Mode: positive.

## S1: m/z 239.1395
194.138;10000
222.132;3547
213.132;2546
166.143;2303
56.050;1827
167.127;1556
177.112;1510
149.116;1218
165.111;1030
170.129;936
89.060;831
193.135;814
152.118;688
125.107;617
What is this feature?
Best ion formula, uncertain: C12H19N2O3+. This ion alone may not settle the call. Some main peaks are unassigned, so the spectrum may be mixed. tR 23.0 min. Collision energy 40.

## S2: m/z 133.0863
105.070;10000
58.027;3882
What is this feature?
The ion is C6H13O3+. This scan alone may not settle the call. tR 23.1 min. Collision energy 40.

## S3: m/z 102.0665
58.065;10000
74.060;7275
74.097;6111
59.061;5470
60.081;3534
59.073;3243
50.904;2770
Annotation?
C3H8N3O+; most likely C3H7N3O as [M+H]+. No structure assigned. The spectrum may be mixed. tR 23.1 min. Collision energy 40.

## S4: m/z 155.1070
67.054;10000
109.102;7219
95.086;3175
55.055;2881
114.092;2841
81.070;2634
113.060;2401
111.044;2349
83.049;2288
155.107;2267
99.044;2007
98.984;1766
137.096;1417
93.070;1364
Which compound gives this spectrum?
C9H15O2+; most likely C9H14O2 as [M+H]+. No structure assigned. Estimated probability 0.79. tR 23.1 min. Collision energy 40.
Structure candidates for C9H14O2 [M+H]+, most likely first: 0.10 5-pent-1-enyloxolan-2-one, CCCC=CC1CCC(=O)O1; 0.90 not listed
Peak formulas, by exact mass: 55.055: C4H7+; 67.054: C5H7+ (loss of C4H8O2); 81.070: C6H9+ (loss of C3H6O2); 83.049: C5H7O+ (loss of C4H8O); 93.070: C7H9+ (loss of C2H6O2); 95.086: C7H11+ (loss of C2H4O2); 99.044: C5H7O2+ (loss of C4H8); 109.102: C8H13+ (loss of CH2O2); 111.044: C6H7O2+ (loss of C3H8); 113.060: C6H9O2+ (loss of C3H6); 137.096: C9H13O+ (loss of H2O); 155.107: precursor

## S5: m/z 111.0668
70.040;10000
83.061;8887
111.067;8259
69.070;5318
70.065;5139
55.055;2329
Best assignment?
The ion is C4H7N4+. The spectrum may be mixed. tR 23.1 min. Collision energy 40.

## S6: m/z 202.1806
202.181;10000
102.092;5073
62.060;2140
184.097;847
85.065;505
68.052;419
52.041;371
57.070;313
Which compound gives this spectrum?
[M+H]+ of C11H23NO2; a weak lead is 4-Hydroxy-1-(2-hydroxyethyl)-2,2,6,6-tetramethylpiperidine, CC1(C)CC(O)CC(C)(C)N1CCO or something close to it. Estimated probability 0.52. tR 23.0 min. Collision energy 40.
Structure candidates for C11H23NO2 [M+H]+, most likely first: 0.38 4-Hydroxy-1-(2-hydroxyethyl)-2,2,6,6-tetramethylpiperidine, CC1(C)CC(O)CC(C)(C)N1CCO; 0.04 1-(2-hydroxyethyl)-2,2,5,6-tetramethylpiperidin-4-ol, CC1C(O)CC(C)(C)N(CCO)C1C; 0.04 1-(2-hydroxyethyl)-2,2,5,5-tetramethylpiperidin-4-ol, CC1(C)CN(CCO)C(C)(C)CC1O; 0.54 not listed
Peak formulas, by exact mass: 57.070: C4H9+; 62.060: C2H8NO+; 85.065: C5H9O+; 102.092: C5H12NO+; 202.181: precursor

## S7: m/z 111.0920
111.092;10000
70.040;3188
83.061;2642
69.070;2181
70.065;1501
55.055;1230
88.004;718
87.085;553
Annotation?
The ion is C6H11N2+. Estimated probability 0.99. The spectrum may be mixed. tR 23.0 min. Collision energy 40.
Peak formulas, by exact mass: 55.055: C4H7+ (loss of C2H4N2); 69.070: C5H9+ (loss of CH2N2); 70.065: C4H8N+ (loss of C2H3N); 83.061: C4H7N2+ (loss of C2H4); 111.092: precursor

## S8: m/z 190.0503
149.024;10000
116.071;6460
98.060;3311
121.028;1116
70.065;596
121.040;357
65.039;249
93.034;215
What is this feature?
Best ion formula, uncertain: C10H8NO3+. Estimated probability 0.86. The spectrum may be mixed. tR 23.1 min. Collision energy 40.
Peak formulas, by exact mass: 121.028: C7H5O2+ (loss of C3H3NO); 149.024: C8H5O3+ (loss of C2H3N)

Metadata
Mass spectrometer: Thermo Q Exactive HF-X Orbitrap
Method: positive ion data-dependent MS/MS
Run type: pooled QC
Sample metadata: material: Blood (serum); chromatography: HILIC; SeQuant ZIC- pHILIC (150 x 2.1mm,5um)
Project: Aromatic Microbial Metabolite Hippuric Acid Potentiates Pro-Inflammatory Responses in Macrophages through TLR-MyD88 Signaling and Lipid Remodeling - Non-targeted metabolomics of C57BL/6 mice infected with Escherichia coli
